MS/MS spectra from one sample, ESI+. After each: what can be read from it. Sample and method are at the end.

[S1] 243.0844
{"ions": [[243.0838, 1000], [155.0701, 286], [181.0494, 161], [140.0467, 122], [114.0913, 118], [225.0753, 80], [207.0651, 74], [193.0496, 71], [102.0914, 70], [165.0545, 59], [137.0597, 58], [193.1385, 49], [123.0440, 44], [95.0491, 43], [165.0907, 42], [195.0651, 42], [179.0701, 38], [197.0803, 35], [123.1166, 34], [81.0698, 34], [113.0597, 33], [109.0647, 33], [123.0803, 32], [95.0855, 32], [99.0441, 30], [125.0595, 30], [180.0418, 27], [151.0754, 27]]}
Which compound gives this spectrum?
By mass alone: 155.0701 C8H11O3+, 137.0597 C8H9O2+, 125.0595 C7H9O2+, 123.0803 C8H11O+, 123.0440 C7H7O2+, 113.0597 C6H9O2+, 109.0647 C7H9O+, 99.0441 C5H7O2+, 95.0855 C7H11+, 95.0491 C6H7O+, 81.0698 C6H9+. No formula scored well. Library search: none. RT = 57 s

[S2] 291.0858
{"ions": [[139.0389, 1000, "C7H7O3+ (loss of C8H8O3)"], [123.0440, 499, "C7H7O2+ (loss of C8H8O4)"], [259.1150, 317], [165.0545, 207, "C9H9O3+ (loss of C6H6O3)"], [147.0440, 175, "C9H7O2+ (loss of C6H8O4)"], [207.0648, 117, "C11H11O4+ (loss of C4H4O2)"], [291.0866, 104, "precursor"], [167.1066, 77], [85.0647, 60, "C5H9O+"], [161.0597, 49, "C10H9O2+ (loss of C5H6O4)"], [179.0701, 38], [230.1392, 34], [140.0423, 33], [151.0387, 33], [121.1012, 31], [227.1396, 31], [255.1356, 31], [95.0490, 30], [263.0692, 27], [181.0977, 27], [273.0940, 25], [169.0496, 25], [163.0394, 24], [151.0753, 21], [86.0964, 21], [124.0476, 21], [267.8830, 20], [109.0649, 20]]}
Which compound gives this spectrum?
Likely epicatechin, Oc1cc(O)c2c(c1)OC(c1ccc(O)c(O)c1)C(O)C2 (C15H14O6, [M+H]+). RT = 57 s.
Candidates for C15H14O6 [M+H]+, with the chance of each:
  epicatechin, Oc1cc(O)c2c(c1)OC(c1ccc(O)c(O)c1)C(O)C2, p=81%
  other, p=19%

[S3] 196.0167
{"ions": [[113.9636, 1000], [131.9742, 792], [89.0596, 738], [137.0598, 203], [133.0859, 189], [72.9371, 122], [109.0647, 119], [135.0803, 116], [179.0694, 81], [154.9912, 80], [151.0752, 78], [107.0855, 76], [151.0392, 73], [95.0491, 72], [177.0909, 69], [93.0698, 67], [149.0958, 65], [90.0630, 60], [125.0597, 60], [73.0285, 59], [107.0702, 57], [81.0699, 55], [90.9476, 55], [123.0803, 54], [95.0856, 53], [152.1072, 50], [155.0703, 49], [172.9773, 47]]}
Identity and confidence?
Reads as iron adduct ion (FeC6H10N3O+). RT = 58 s

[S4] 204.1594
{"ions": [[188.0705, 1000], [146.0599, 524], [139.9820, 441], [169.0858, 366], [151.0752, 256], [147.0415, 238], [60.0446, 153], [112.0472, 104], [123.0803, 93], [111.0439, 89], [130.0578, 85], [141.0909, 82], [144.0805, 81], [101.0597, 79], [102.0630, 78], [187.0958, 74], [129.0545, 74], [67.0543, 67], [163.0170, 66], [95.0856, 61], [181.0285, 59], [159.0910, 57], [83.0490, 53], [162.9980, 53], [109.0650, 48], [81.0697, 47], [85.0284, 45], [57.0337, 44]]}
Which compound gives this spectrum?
Ion formula probably C10H22NO3+. A better scan would help confirm this. Much of the strong signal is not assigned to this ion. RT = 58 s

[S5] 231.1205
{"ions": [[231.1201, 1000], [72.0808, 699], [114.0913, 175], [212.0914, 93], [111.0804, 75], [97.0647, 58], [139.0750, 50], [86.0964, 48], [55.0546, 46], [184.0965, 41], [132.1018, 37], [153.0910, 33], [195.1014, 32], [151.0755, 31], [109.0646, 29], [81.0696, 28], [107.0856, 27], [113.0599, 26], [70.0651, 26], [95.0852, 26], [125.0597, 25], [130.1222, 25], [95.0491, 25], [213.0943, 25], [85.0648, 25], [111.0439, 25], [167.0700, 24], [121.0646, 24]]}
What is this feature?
Ion formula probably C9H20NaO5+. This ion alone may not settle the call. RT = 60 s

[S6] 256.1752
{"ions": [[89.0596, 1000, "C4H9O2+ (loss of C6H17NO4)"], [239.1486, 820, "C10H23O6+ (loss of NH3)"], [133.0858, 598, "C6H13O3+ (loss of C4H13NO3)"], [99.0439, 144, "C5H7O2+ (loss of C5H19NO4)"], [95.0491, 141, "C6H7O+ (loss of C4H19NO5)"], [81.0700, 121, "C6H9+ (loss of C4H17NO6)"], [197.1028, 120], [111.0805, 119, "C7H11O+ (loss of C3H15NO5)"], [109.0649, 119, "C7H9O+ (loss of C3H17NO5)"], [95.0854, 103, "C7H11+ (loss of C3H15NO6)"], [140.0684, 94], [97.0649, 93, "C6H9O+ (loss of C4H17NO5)"], [57.0702, 89, "C4H9+ (loss of C6H17NO6)"], [177.1123, 87, "C8H17O4+ (loss of C2H9NO2)"], [233.0591, 85], [153.0908, 83, "C9H13O2+ (loss of CH13NO4)"], [107.0853, 80, "C8H11+ (loss of C2H15NO6)"], [91.0543, 77, "C7H7+ (loss of C3H19NO6)"], [93.0697, 76, "C7H9+ (loss of C3H17NO6)"], [71.0492, 75, "C4H7O+ (loss of C6H19NO5)"], [123.0803, 75, "C8H11O+ (loss of C2H15NO5)"], [125.0597, 73, "C7H9O2+ (loss of C3H17NO4)"], [69.0700, 73, "C5H9+ (loss of C5H17NO6)"], [237.1109, 71], [238.1093, 69], [193.0858, 67], [151.0754, 66], [83.0492, 64, "C5H7O+ (loss of C5H19NO5)"]]}
Which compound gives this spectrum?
[M+NH4]+ of C10H22O6; best candidate, uncertain: pentaethylene glycol, OCCOCCOCCOCCOCCO. RT = 60 s.
Candidates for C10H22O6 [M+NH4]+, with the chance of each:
  pentaethylene glycol, OCCOCCOCCOCCOCCO, p=60%
  other, p=40%

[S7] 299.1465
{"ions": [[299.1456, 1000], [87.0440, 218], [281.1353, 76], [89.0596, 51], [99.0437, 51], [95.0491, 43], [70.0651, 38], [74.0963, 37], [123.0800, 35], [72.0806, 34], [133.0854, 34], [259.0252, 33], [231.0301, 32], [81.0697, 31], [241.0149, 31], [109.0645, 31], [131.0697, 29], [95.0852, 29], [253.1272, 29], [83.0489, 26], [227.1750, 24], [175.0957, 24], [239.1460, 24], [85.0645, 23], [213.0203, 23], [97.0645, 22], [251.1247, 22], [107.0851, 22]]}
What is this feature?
Precursor loses H2O to 281.1353. By mass alone: 133.0854 C6H13O3+, 131.0697 C6H11O3+, 123.0800 C8H11O+, 109.0645 C7H9O+, 107.0851 C8H11+, 99.0437 C5H7O2+, 97.0645 C6H9O+, 95.0852 C7H11+, 95.0491 C6H7O+, 89.0596 C4H9O2+, 87.0440 C4H7O2+, 85.0645 C5H9O+, 83.0489 C5H7O+, 81.0697 C6H9+, 74.0963 C4H12N+, 72.0806 C4H10N+, 70.0651 C4H8N+. Possible markers: 133.0854 (polyethylene glycol unit), 89.0596 (polyethylene glycol unit), 70.0651 (proline immonium). No formula scored well. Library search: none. RT = 63 s

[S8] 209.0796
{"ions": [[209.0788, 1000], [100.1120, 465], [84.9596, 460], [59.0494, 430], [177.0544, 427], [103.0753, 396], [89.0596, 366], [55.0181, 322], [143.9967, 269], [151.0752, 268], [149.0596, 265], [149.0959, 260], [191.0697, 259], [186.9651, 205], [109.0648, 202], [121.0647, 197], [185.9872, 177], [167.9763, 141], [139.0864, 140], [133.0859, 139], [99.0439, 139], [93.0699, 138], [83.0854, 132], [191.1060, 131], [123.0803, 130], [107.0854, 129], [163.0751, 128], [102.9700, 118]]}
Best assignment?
Precursor loses H2O to 191.0697, CH4O to 177.0544, C2H4O2 to 149.0596, C3H2O3 to 123.0803. By mass alone: 151.0752 C9H11O2+, 149.0959 C10H13O+, 139.0864 C7H11N2O+, 133.0859 C6H13O3+, 123.0803 C8H11O+, 121.0647 C8H9O+, 109.0648 C7H9O+, 107.0854 C8H11+, 103.0753 C5H11O2+, 99.0439 C5H7O2+, 93.0699 C7H9+, 89.0596 C4H9O2+, 83.0854 C6H11+, 59.0494 C3H7O+, 55.0181 C3H3O+. Possible markers: 133.0859 (polyethylene glycol unit), 89.0596 (polyethylene glycol unit). No formula scored well. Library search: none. RT = 64 s

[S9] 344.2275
{"ions": [[87.0440, 1000, "C4H7O2+"], [163.0753, 392, "C10H11O2+ (loss of C4H23NO6)"], [175.0965, 379, "C8H15O4+ (loss of C6H19NO4)"], [105.0335, 291, "C7H5O+"], [89.0596, 222, "C4H9O2+"], [263.1490, 159, "C12H23O6+ (loss of C2H11NO2)"], [133.0860, 108, "C6H13O3+"], [164.0788, 95], [131.0703, 75, "C6H11O3+"], [70.0652, 70], [173.0921, 60], [182.0269, 60], [212.1645, 58, "C12H22NO2+ (loss of C2H12O6)"], [106.0368, 54], [70.0191, 53], [327.2008, 50, "C14H31O8+ (loss of NH3)"], [112.0757, 46], [267.1335, 46], [157.0860, 44, "C8H13O3+ (loss of C6H21NO5)"], [72.0808, 40], [137.0594, 40], [326.2162, 36], [86.0964, 23], [99.0438, 21], [88.0475, 20], [327.1626, 20], [73.0283, 20], [95.0491, 18]]}
What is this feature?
Likely heptaethylene glycol, OCCOCCOCCOCCOCCOCCOCCO (C14H30O8, [M+NH4]+). RT = 64 s.
Candidates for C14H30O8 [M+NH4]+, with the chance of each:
  heptaethylene glycol, OCCOCCOCCOCCOCCOCCOCCO, p=75%
  other, p=25%

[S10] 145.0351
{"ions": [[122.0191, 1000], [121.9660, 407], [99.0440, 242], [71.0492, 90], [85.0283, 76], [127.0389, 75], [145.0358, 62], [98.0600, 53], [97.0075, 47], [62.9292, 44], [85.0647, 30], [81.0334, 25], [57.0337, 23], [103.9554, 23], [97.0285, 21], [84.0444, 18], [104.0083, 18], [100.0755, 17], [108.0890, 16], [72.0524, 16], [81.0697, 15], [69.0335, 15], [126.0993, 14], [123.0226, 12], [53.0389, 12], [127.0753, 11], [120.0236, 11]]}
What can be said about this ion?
By mass alone: 99.0440 C5H7O2+, 85.0283 C4H5O2+, 71.0492 C4H7O+. No formula scored well. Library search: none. RT = 65 s

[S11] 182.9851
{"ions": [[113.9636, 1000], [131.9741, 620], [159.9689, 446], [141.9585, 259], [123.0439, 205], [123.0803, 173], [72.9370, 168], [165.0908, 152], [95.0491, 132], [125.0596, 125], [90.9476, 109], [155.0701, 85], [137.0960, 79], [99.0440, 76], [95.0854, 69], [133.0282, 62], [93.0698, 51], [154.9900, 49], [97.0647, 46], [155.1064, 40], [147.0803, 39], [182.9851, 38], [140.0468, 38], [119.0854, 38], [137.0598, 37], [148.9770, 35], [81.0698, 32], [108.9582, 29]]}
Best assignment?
Reads as iron adduct ion (FeC5H7N2O2+). A better scan would help confirm this. RT = 66 s

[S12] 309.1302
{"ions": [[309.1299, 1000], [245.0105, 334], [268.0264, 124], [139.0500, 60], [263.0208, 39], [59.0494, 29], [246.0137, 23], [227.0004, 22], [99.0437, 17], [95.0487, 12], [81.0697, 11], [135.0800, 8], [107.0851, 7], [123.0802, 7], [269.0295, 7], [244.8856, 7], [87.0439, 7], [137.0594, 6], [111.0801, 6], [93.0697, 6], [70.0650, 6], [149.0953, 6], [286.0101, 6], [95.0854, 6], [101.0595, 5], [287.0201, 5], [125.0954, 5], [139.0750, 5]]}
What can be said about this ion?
Ion formula probably C14H22NaO6+. This ion alone may not settle the call. RT = 67 s

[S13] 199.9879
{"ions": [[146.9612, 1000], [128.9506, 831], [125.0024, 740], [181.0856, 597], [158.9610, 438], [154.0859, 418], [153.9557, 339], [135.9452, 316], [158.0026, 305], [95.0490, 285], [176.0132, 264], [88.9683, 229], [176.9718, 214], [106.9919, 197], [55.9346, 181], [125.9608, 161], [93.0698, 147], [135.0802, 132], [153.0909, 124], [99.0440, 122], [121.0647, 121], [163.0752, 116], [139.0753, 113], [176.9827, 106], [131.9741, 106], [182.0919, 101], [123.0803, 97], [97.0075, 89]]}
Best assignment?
Reads as iron adduct ion (FeC5H8N2O3+). RT = 67 s

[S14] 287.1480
{"ions": [[113.0596, 1000, "C6H9O2+ (loss of C8H14O4)"], [214.1435, 182], [87.0440, 176, "C4H7O2+"], [69.0335, 76, "C4H5O+"], [60.0810, 65], [70.0651, 43], [60.0558, 37], [114.0630, 33], [219.1224, 32], [114.0914, 28], [99.0440, 27], [241.0739, 26], [131.0702, 24], [183.1014, 21], [125.0598, 21], [95.0491, 21], [86.0963, 21], [95.0855, 21], [109.0647, 19], [181.0859, 18], [165.0906, 18], [218.0187, 18], [139.0752, 18], [121.0650, 17], [93.0698, 17], [84.0443, 16], [233.0605, 13], [114.0554, 12]]}
Best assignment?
Likely formula C14H22O6 ([M+H]+, ion C14H23O6+). RT = 69 s.
Candidates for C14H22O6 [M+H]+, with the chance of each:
  C=C(C)C(=O)OCCOCCOCCOC(=O)C(=C)C, p=53%
  other, p=47%

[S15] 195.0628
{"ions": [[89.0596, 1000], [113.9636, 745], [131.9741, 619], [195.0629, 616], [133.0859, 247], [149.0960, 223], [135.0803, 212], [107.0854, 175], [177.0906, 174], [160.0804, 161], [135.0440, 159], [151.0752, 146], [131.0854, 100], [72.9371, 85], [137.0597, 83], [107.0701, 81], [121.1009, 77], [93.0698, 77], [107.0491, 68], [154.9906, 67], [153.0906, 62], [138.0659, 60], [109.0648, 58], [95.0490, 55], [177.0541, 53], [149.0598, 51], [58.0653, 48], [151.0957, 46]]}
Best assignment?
Ion formula probably C8H12NaO4+. A better scan would help confirm this. RT = 69 s

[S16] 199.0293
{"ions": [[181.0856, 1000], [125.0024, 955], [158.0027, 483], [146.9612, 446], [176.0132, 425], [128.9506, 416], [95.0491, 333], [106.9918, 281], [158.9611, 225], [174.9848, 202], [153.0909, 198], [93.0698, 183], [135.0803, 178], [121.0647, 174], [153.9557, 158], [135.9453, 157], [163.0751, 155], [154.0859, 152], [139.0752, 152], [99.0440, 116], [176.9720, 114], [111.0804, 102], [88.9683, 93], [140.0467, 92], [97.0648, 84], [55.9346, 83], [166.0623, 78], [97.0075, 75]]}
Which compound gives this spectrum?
By mass alone: 121.0647 C8H9O+. No formula scored well. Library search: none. RT = 70 s

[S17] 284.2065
{"ions": [[239.1486, 1000, "C10H23O6+ (loss of C2H7N)"], [89.0596, 852, "C4H9O2+ (loss of C8H21NO4)"], [133.0858, 586, "C6H13O3+ (loss of C6H17NO3)"], [243.0518, 221], [261.0597, 201], [215.0594, 170], [253.0866, 149], [99.0439, 129, "C5H7O2+ (loss of C7H23NO4)"], [59.0606, 118], [262.0143, 114], [177.1116, 114], [265.1467, 104], [81.0698, 100, "C6H9+"], [95.0490, 96, "C6H7O+ (loss of C6H23NO5)"], [175.0962, 94], [125.0594, 89, "C7H9O2+ (loss of C5H21NO4)"], [123.0801, 89, "C8H11O+ (loss of C4H19NO5)"], [165.0904, 85], [267.1223, 79], [109.0647, 78, "C7H9O+ (loss of C5H21NO5)"], [57.0701, 76, "C4H9+"], [127.0749, 73, "C7H11O2+ (loss of C5H19NO4)"], [139.0752, 72, "C8H11O2+ (loss of C4H19NO4)"], [225.1114, 71], [95.0854, 68, "C7H11+ (loss of C5H19NO6)"], [71.0490, 67, "C4H7O+"], [93.0698, 67, "C7H9+ (loss of C5H21NO6)"], [97.0645, 66, "C6H9O+ (loss of C6H21NO5)"]]}
Annotation?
Likely formula C12H26O6 ([M+NH4]+, ion C12H30NO6+). RT = 70 s.
Candidates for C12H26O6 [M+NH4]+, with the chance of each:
  3,6,9,12,15-Pentaoxaheptadecan-1-ol, CCOCCOCCOCCOCCOCCO, p=29%
  other, p=71%

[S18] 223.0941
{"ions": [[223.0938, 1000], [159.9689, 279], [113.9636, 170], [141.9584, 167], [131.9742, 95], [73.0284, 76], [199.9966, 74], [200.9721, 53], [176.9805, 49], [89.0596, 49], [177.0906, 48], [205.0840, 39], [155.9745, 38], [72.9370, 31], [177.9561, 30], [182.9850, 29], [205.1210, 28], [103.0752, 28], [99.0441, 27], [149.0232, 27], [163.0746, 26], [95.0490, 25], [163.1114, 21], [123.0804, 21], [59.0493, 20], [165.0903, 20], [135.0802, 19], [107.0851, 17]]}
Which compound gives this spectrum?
Ion formula probably C10H16NaO4+. This ion alone may not settle the call. RT = 71 s

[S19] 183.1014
{"ions": [[113.9636, 1000], [125.0596, 594, "C7H9O2+ (loss of C3H6O)"], [131.9741, 568], [165.0908, 568, "C10H13O2+ (loss of H2O)"], [159.9689, 421], [123.0803, 404, "C8H11O+ (loss of C2H4O2)"], [183.1013, 385, "precursor"], [137.0959, 355, "C9H13O+ (loss of CH2O2)"], [99.0440, 339, "C5H7O2+ (loss of C5H8O)"], [141.9585, 282], [95.0854, 218, "C7H11+ (loss of C3H4O3)"], [123.0439, 211, "C7H7O2+ (loss of C3H8O)"], [93.0698, 196, "C7H9+ (loss of C3H6O3)"], [155.1064, 186, "C9H15O2+ (loss of CO)"], [72.9370, 175], [97.0647, 159, "C6H9O+ (loss of C4H6O2)"], [95.0490, 144, "C6H7O+ (loss of C4H8O2)"], [147.0803, 137, "C10H11O+ (loss of 2 H2O)"], [119.0854, 115, "C9H11+ (loss of CH2O2 + H2O)"], [133.0283, 105], [109.1011, 103, "C8H13+ (loss of C2H2O3)"], [90.9476, 93], [155.0702, 91, "C8H11O3+ (loss of C2H4)"], [141.0909, 78, "C8H13O2+ (loss of C2H2O)"], [81.0698, 74, "C6H9+ (loss of C4H6O3)"], [127.0752, 69, "C7H11O2+ (loss of C3H4O)"], [137.0597, 61, "C8H9O2+ (loss of C2H6O)"], [165.0545, 61]]}
Annotation?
Likely formula C10H14O3 ([M+H]+, ion C10H15O3+). RT = 72 s

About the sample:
Instrument: Q Exactive
Study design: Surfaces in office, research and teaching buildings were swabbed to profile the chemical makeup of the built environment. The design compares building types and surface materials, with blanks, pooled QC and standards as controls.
Method: C18 positive ESI Q Exactive Plus
Run type: pooled QC
Title: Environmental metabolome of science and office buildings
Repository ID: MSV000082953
